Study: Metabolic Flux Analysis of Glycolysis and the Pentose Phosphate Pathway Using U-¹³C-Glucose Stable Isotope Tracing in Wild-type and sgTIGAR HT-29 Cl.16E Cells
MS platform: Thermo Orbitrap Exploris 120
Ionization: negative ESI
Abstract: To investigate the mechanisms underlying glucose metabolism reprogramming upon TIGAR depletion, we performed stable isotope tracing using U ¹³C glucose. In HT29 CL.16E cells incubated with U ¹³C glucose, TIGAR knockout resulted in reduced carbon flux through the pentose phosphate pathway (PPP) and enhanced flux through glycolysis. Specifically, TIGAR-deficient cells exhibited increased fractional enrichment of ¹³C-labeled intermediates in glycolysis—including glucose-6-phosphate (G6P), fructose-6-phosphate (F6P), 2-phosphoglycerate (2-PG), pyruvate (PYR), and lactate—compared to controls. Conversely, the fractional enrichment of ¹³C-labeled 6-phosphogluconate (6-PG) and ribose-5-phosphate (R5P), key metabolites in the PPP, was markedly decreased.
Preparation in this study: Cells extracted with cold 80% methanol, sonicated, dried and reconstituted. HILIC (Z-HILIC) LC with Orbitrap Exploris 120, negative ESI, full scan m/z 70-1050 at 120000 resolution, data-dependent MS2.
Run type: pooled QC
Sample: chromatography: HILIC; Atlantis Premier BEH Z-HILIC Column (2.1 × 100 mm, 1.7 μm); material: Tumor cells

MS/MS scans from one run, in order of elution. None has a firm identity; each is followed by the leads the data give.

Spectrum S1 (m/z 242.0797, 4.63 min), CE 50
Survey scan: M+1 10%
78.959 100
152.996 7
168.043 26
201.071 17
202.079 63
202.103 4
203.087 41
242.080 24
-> Best ion formula, uncertain: C7H17NO6P-. Confidence 0.78.
Peak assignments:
  78.959 O3P-
  152.996 C3H6O5P-
  168.043 C4H11NO4P-
  242.080 precursor

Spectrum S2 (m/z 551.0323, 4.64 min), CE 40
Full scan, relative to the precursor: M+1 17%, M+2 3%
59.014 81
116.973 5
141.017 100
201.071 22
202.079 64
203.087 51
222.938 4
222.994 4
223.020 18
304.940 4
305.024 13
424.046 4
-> Probably not a sample metabolite as such: salt cluster ion, C14H21O14Na6-. This scan alone may not settle the call. Confidence 0.92.

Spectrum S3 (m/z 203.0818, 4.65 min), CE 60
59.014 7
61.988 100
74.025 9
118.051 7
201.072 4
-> Low-mass fragments fit 74.025 C2H4NO2-, 59.014 C2H3O2-. The spectrum may be mixed.

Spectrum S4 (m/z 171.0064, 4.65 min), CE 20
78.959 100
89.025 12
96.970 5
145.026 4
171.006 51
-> C3H8O6P-; most likely C3H9O6P as [M-H]-. No structure assigned. This scan alone may not settle the call. Confidence 0.84.
Candidates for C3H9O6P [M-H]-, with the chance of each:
  0.22 Glycerol 3-phosphate, O=P(O)(O)OCC(O)CO
  0.10 Glycerol 2-phosphate, O=P(O)(O)OC(CO)CO
  0.08 1,1-dihydroxypropan-2-yl dihydrogen phosphate, CC(OP(=O)(O)O)C(O)O
  0.60 other
Peak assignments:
  78.959 O3P-
  89.025 C3H5O3-
  96.970 H2O4P-
  171.006 precursor

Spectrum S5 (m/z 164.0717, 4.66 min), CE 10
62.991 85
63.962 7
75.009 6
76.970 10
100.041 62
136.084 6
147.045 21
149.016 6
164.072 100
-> The ion is C9H10NO2-. The spectrum may be mixed.

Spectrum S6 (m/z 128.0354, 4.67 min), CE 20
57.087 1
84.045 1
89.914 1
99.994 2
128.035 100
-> Best ion formula, uncertain: C5H6NO3-.

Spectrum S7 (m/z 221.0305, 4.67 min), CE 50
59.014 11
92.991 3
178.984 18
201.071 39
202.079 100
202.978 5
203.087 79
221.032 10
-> Low-mass fragments fit 59.014 C2H3O2-. The spectrum may be mixed.

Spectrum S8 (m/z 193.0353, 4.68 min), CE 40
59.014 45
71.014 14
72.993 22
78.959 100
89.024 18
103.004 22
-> The ion is C6H9O7-. Confidence 1.00. The spectrum may be mixed.
Peak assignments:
  59.014 C2H3O2-
  71.014 C3H3O2-
  72.993 C2HO3-
  89.024 C3H5O3-
  103.004 C3H3O4-

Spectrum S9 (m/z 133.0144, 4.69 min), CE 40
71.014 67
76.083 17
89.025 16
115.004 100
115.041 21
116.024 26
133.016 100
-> The ion is C4H5O5-. This scan alone may not settle the call. Confidence 0.98. The spectrum may be mixed.
Peak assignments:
  71.014 C3H3O2-
  89.025 C3H5O3-
  115.004 C4H3O4-
  133.016 precursor

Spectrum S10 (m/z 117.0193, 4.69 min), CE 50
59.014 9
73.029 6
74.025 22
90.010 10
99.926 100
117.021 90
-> The ion is C4H5O4-. The spectrum may be mixed.

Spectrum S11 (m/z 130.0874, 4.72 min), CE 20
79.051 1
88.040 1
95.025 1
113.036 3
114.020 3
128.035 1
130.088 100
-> The ion is C6H12NO2-. This scan alone may not settle the call.

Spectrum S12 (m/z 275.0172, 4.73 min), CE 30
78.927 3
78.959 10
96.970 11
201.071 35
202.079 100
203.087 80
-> The ion is C6H12O10P-. Much of the strong signal is not assigned to this ion.

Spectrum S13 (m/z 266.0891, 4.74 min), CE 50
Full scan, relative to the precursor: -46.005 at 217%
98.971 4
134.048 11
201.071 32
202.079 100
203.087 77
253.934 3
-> Best ion formula, uncertain: C10H12N5O4-. Much of the strong signal is not assigned to this ion.

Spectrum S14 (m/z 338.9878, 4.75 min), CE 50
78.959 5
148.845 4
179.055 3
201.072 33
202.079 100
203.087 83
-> Best ion formula, uncertain: C6H13O12P2-. Much of the strong signal is not assigned to this ion.

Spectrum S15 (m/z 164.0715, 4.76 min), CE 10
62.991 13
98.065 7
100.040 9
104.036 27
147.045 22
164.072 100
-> The ion is C9H10NO2-. The spectrum may be mixed.

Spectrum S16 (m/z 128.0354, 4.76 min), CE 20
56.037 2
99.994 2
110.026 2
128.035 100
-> Best ion formula, uncertain: C5H6NO3-.
